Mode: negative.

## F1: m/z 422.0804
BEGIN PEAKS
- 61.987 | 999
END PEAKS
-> Likely inorganic or metal-containing ion. A better scan would help confirm this. RT 12.7 min. CE 30.

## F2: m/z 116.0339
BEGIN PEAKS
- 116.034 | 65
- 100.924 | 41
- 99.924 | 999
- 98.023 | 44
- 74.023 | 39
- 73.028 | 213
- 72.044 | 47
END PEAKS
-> Composition C4H6NO3-; not identified further. A better scan would help confirm this. The spectrum may be mixed. RT 12.7 min. CE 30.

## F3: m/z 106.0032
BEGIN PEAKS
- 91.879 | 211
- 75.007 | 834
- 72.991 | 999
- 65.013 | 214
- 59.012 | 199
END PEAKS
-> No confident formula. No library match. RT 12.7 min. CE 30.

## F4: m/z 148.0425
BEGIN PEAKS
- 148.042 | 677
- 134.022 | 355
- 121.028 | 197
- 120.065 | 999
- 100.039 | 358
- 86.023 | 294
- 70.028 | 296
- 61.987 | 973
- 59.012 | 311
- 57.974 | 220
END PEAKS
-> Neutral losses: CH4S to 100.039. Fragments with one fitting formula: 86.023 C3H4NO2-, 70.028 C3H4NO-, 59.012 C2H3O2-. No confident formula. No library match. RT 12.7 min. CE 30.

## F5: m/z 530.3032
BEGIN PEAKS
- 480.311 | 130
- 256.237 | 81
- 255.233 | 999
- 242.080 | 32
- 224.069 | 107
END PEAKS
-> Composition C24H50ClNO7P-; not identified further. A better scan would help confirm this. RT 12.7 min. CE 30.

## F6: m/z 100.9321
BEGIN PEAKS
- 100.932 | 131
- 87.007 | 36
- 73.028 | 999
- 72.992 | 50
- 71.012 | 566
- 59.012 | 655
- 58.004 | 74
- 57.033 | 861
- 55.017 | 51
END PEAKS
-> No confident formula. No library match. The spectrum may be mixed. RT 12.7 min. CE 30.

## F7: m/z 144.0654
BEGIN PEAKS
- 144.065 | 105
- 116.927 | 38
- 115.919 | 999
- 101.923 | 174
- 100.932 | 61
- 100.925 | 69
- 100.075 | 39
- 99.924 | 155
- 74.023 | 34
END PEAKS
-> Ion C6H10NO3-, likely [M-H]- of C6H11NO3; structure open. Some main peaks are unassigned, so the spectrum may be mixed. The spectrum may be mixed. RT 12.7 min. CE 30.

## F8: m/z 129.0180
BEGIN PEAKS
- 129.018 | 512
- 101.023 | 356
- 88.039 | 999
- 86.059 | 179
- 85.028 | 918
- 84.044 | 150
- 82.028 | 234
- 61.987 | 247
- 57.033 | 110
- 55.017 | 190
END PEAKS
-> Neutral losses: CO to 101.023, CO2 to 85.028. Fragments with one fitting formula: 57.033 C3H5O-, 55.017 C3H3O-. No confident formula. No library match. The spectrum may be mixed. RT 12.7 min. CE 30.

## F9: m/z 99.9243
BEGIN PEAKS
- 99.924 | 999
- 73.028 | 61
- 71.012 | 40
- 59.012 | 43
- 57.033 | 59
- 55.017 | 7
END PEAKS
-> No confident formula. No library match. RT 12.7 min. CE 30.

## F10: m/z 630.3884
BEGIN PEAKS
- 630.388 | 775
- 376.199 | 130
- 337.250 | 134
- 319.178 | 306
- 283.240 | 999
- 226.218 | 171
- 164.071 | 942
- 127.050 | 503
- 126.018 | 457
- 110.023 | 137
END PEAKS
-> Fragments with one fitting formula: 126.018 C5H4NO3-, 110.023 C5H4NO2-. No confident formula. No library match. RT 12.7 min. CE 30.

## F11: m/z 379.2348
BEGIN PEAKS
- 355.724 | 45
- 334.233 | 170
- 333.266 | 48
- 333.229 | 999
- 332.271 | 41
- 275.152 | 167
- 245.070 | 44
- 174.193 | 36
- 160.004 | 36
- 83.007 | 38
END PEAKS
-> Neutral losses: CH2O2 to 333.229. Candidate ion formulas, none certain: C24H31N2O2- 0.17. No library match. RT 12.8 min. CE 30.

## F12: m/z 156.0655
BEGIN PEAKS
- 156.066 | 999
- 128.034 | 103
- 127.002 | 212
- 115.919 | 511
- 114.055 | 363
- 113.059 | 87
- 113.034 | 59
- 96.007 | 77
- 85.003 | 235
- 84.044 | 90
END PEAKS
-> Best ion formula, uncertain: C7H10NO3-. RT 12.8 min. CE 30.

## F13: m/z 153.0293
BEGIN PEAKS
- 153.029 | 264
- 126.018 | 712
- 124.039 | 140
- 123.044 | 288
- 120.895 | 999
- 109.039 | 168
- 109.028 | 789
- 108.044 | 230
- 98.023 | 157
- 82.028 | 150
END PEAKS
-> Neutral losses: HCN to 126.018. Fragments with one fitting formula: 126.018 C5H4NO3-. No confident formula. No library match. The spectrum may be mixed. RT 12.8 min. CE 30.

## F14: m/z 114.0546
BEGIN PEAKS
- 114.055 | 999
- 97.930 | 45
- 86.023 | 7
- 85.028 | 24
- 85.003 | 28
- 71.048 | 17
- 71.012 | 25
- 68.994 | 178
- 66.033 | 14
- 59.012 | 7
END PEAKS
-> Composition C5H8NO2-; not identified further. RT 12.8 min. CE 30.

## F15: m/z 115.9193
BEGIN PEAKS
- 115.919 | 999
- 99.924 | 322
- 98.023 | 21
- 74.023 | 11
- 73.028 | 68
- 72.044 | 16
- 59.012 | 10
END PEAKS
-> Likely inorganic or metal-containing ion. RT 12.8 min. CE 30.

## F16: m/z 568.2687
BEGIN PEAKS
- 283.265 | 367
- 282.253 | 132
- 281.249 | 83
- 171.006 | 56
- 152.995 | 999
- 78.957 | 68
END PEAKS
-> A weak lead: LPS 22:6, C28H44NO9P, [M-H]-. The spectrum may be mixed. RT 12.8 min. CE 30.
Peak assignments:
78.957 = O3P-
152.995 = C3H6O5P-
171.006 = C3H8O6P-

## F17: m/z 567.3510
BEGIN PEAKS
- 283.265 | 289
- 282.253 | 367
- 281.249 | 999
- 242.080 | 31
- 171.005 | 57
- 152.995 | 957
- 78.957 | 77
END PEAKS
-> Best ion formula, uncertain: C27H53NO9P-. What was isolated is the M+1 isotope of that ion. RT 12.8 min. CE 30.

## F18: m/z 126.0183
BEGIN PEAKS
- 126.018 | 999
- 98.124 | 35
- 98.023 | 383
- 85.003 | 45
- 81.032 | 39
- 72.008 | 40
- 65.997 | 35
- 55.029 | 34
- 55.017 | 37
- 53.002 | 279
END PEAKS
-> Ion C5H4NO3-, likely [M-H]- of C5H5NO3; structure open. The spectrum may be mixed. RT 12.8 min. CE 30.
Peak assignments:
53.002 = C3HO- loss of C2H3NO2
55.017 = C3H3O- loss of C2HNO2
65.997 = C3NO- loss of C2H4O2
72.008 = C2H2NO2- loss of C3H2O
98.023 = C4H4NO2- loss of CO
126.018 = C5H4NO3- (precursor)

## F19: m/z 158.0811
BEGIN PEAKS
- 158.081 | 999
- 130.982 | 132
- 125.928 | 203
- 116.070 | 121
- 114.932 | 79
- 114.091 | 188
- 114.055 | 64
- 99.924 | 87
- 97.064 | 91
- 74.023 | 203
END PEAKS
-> Best ion formula, uncertain: C7H12NO3-. RT 12.8 min. CE 30.
Peak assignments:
74.023 = C2H4NO2- loss of C5H8O
97.064 = C6H9O- loss of CH3NO2
114.055 = C5H8NO2- loss of C2H4O
114.091 = C6H12NO- loss of CO2
116.070 = C5H10NO2- loss of C2H2O
158.081 = C7H12NO3- (precursor)

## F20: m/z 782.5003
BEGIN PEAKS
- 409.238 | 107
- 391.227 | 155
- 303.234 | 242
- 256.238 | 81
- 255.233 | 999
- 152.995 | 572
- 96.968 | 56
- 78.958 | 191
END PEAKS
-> Composition C42H73NO10P-; not identified further. RT 12.9 min. CE 30.

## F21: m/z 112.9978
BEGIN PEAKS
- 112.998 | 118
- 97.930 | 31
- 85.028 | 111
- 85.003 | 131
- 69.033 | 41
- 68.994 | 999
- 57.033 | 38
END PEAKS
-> Composition C3HN2O3-; not identified further. Some main peaks are unassigned, so the spectrum may be mixed. The spectrum may be mixed. RT 12.9 min. CE 30.

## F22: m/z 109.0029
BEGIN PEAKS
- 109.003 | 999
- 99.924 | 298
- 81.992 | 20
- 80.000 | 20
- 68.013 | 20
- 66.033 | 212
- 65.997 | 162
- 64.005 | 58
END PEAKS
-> Neutral losses: HNCO to 65.997. No confident formula. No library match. RT 12.9 min. CE 30.

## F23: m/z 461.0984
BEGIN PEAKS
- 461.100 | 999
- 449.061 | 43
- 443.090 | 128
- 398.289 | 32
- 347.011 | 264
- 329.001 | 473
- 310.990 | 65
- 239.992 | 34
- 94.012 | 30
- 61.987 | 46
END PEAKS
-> Candidate ion formulas, none certain: C21H21N2O8S- 0.10. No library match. RT 12.9 min. CE 30.

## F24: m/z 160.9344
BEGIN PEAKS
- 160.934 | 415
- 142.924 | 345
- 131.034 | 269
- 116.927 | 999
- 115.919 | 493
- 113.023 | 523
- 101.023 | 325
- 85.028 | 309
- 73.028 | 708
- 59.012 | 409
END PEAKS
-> Likely inorganic or metal-containing ion. A better scan would help confirm this. The spectrum may be mixed. RT 12.9 min. CE 30.

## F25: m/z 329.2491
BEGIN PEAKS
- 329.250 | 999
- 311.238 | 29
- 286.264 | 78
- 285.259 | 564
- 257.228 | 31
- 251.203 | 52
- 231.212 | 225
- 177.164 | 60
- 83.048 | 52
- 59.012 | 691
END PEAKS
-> Neutral losses: CO2 to 285.259. Fragments with one fitting formula: 59.012 C2H3O2-. No confident formula. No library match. RT 12.9 min. CE 30.

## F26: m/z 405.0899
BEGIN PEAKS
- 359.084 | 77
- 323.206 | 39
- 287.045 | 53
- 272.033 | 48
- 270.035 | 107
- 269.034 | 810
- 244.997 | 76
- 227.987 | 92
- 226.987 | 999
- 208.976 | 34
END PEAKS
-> Candidate ion formulas, none certain: C19H15F2N2O6- 0.14. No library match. RT 12.9 min. CE 30.

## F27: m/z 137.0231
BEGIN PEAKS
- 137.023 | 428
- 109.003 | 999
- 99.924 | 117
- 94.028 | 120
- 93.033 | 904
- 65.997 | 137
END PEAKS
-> Ion C7H5O3-, likely [M-H]- of C7H6O3; structure open. The spectrum may be mixed. RT 12.9 min. CE 30.

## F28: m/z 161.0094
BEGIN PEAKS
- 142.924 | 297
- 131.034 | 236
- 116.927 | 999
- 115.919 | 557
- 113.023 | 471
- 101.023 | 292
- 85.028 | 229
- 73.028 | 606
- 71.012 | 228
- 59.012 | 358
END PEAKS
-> Fragments with one fitting formula: 113.023 C5H5O3-, 73.028 C3H5O2-, 71.012 C3H3O2-, 59.012 C2H3O2-. No confident formula. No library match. The spectrum may be mixed. RT 12.9 min. CE 30.

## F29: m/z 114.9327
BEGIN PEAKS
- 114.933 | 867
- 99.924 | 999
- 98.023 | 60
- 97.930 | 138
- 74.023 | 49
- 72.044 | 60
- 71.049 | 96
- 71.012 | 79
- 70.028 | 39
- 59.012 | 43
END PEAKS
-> No confident formula. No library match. The spectrum may be mixed. RT 12.9 min. CE 30.

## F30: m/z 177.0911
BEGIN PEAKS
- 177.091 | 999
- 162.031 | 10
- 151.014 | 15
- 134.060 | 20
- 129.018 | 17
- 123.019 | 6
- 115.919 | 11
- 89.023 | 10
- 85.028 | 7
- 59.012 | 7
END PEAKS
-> Best ion formula, uncertain: C11H13O2-. RT 12.9 min. CE 30.

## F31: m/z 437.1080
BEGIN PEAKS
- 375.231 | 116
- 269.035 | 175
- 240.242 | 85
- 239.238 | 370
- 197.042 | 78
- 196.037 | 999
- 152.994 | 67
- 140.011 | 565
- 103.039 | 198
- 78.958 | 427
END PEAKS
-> Fragments with one fitting formula: 103.039 C4H7O3-. No confident formula. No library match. RT 12.9 min. CE 30.

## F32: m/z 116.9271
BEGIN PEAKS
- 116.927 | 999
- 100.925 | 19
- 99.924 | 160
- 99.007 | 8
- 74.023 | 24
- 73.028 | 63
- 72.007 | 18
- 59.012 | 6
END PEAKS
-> No confident formula. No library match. RT 12.9 min. CE 30.

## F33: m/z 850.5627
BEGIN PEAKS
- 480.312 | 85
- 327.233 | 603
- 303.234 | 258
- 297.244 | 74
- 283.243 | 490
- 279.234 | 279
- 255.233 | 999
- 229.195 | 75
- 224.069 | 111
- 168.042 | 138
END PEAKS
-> Composition C47H81NO10P-; not identified further. A better scan would help confirm this. RT 13.0 min. CE 30.

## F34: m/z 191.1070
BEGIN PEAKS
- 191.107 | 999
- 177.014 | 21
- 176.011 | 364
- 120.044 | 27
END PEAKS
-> Best ion formula, uncertain: C12H15O2-. RT 13.0 min. CE 30.

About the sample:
Organism: Mus musculus
Acquired on: Thermo Q Exactive Orbitrap
Preparation in this study: 20 mg kidney homogenized in cold methanol with 2-chlorophenylalanine, filtered; HSS T3 reversed-phase UPLC, Q Exactive Orbitrap, positive and negative modes.
Study design: Mice underwent unilateral renal ischemia-reperfusion (UIR) or sham surgery, then received FG4592 or vehicle daily for 18 days. Kidney metabolomes at day 21 were compared to study the AKI to CKD transition and the effect of FG4592.
Sample metadata: time: day 21 after surgery; strain: C57BL/6; treatment: unilateral ischemia-reperfusion (UIR); method: negative mode; material: kidney
Study: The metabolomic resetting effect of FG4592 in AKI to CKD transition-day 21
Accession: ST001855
